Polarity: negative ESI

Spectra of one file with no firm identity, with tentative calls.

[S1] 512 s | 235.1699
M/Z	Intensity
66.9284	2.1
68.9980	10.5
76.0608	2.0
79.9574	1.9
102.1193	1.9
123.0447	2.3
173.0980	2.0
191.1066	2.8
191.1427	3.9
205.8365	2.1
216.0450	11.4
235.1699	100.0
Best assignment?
Best ion formula, uncertain: C15H23O2-.

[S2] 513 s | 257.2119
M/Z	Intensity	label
55.9848	8.5
58.0711	10.4
59.0137	100.0	C2H3O2-
216.0255	58.1
257.2119	40.3	C15H29O3- precursor
Best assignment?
Likely formula C15H30O3 ([M-H]-, ion C15H29O3-). Confidence 0.83.
Possible structures for C15H30O3 [M-H]- (probability): Pentadecanoic acid, 3-hydroxy-, (S)-, CCCCCCCCCCCCC(O)CC(=O)O 0.37; 3-hydroxy-3,7,11-trimethyldodecanoic acid, CC(C)CCCC(C)CCCC(C)(O)CC(=O)O 0.14; none of these 0.49

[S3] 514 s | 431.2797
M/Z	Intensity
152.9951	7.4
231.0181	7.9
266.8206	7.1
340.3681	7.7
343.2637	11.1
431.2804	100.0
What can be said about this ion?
Best ion formula, uncertain: C26H39O5-.

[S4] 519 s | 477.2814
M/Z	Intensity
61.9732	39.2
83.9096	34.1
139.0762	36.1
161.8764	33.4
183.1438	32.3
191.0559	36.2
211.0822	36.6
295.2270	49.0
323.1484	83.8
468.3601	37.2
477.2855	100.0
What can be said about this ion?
The ion is C23H43NO7P-. The selected precursor is its M+1 isotope peak.

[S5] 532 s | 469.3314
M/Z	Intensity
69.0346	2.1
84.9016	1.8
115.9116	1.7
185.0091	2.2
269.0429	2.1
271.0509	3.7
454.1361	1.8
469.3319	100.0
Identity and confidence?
Best ion formula, uncertain: C30H45O4-.

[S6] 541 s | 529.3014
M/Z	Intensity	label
59.0137	21.6	C2H3O2-
71.0137	20.5	C3H3O2-
75.0086	20.9	C2H3O3-
85.0293	23.8	C4H5O2-
89.0243	10.5	C3H5O3-
99.0084	13.3	C4H3O3-
113.0242	36.2	C5H5O3-
161.0235	21.1	C9H5O3-
224.8557	10.9
269.0445	17.9	C15H9O5-
279.2321	68.9	C18H31O2-
504.5735	9.1
529.3027	100.0	C27H45O10- precursor
Best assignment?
[M-H]- of C27H46O10; a weak lead is CCCCCC=CCC=CCCCCCCCC(=O)OCC(O)COC1OC(C(=O)O)C(O)C(O)C1O or something close to it. Confidence 0.50.
Possible structures for C27H46O10 [M-H]- (probability): CCCCCC=CCC=CCCCCCCCC(=O)OCC(O)COC1OC(C(=O)O)C(O)C(O)C1O 0.37; none of these 0.63

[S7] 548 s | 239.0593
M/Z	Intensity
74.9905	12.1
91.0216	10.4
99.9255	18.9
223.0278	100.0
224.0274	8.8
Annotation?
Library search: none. Formula candidates: C8H15O6S-, score 0.45.

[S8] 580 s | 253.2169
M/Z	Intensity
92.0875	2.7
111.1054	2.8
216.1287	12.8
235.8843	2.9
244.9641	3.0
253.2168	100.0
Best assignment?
The ion is C16H29O2-.

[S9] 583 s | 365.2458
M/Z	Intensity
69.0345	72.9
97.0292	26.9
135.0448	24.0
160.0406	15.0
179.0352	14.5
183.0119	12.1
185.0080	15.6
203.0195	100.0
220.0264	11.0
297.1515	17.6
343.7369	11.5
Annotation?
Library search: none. Formula: undetermined. Low-mass fragments fit 97.0292 C5H5O2-, 69.0345 C4H5O-.

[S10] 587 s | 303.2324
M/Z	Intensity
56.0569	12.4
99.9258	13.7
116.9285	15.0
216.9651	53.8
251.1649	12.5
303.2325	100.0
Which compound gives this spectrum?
Best ion formula, uncertain: C20H31O2-. Some main peaks are unassigned, so the spectrum may be mixed.

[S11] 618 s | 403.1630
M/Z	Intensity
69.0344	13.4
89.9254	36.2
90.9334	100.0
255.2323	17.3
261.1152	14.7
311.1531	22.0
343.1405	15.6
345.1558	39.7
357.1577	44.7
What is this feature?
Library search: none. Formula: undetermined. Losses from the precursor: CH2O2 to 357.1577. Low-mass fragments fit 69.0344 C4H5O-.

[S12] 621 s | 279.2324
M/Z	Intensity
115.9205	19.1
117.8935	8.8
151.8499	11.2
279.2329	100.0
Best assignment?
Best ion formula, uncertain: C18H31O2-.

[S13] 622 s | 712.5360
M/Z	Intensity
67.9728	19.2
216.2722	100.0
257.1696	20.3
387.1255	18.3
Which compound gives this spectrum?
Best ion formula, uncertain: C40H74NO9-. Some main peaks are unassigned, so the spectrum may be mixed.

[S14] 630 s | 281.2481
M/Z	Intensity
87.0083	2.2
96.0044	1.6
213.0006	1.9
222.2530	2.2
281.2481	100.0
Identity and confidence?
Likely formula C18H34O2 ([M-H]-, ion C18H33O2-).

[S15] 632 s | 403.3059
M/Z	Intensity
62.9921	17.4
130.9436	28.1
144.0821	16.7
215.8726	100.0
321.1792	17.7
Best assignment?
Best ion formula, uncertain: C22H43O6-. Some main peaks are unassigned, so the spectrum may be mixed.

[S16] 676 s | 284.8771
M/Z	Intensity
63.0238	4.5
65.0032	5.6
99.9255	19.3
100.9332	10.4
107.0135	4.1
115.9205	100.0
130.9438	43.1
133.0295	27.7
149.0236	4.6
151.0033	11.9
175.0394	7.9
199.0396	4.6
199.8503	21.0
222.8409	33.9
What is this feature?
Reads as inorganic or metal-containing ion. Confidence 0.65.

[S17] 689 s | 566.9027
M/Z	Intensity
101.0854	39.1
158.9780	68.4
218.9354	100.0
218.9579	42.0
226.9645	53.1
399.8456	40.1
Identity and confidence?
Reads as inorganic or metal-containing ion. Confidence 0.65.

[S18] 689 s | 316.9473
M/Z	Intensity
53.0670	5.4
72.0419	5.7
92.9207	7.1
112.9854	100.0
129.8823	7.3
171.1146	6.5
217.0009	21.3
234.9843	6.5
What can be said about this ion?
Reads as inorganic or metal-containing ion. Confidence 0.65.

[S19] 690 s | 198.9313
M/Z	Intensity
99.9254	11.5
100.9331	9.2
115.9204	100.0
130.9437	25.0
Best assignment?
Reads as inorganic or metal-containing ion. Confidence 0.80.

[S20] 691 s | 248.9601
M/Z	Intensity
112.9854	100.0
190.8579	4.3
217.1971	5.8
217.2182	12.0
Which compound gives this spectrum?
Reads as inorganic or metal-containing ion. Confidence 0.65.

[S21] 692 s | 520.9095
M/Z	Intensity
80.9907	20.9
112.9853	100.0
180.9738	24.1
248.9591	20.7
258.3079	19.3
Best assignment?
Reads as inorganic or metal-containing ion. Confidence 0.65.

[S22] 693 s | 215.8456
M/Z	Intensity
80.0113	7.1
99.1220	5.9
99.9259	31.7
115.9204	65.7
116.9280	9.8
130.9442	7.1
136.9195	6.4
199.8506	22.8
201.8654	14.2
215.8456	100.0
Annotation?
Reads as inorganic or metal-containing ion. Confidence 0.80.

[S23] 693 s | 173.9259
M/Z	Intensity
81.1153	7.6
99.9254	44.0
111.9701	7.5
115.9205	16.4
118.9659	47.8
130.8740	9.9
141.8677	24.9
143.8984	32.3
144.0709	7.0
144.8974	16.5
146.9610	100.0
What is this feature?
Reads as inorganic or metal-containing ion. Confidence 0.80.

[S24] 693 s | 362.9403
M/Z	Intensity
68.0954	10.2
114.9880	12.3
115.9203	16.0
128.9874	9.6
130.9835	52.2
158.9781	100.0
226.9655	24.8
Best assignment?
Reads as inorganic or metal-containing ion. Confidence 0.80.

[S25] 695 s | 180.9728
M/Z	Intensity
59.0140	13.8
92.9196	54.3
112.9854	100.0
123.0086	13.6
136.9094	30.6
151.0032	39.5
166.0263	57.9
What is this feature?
Reads as inorganic or metal-containing ion. Confidence 0.80.
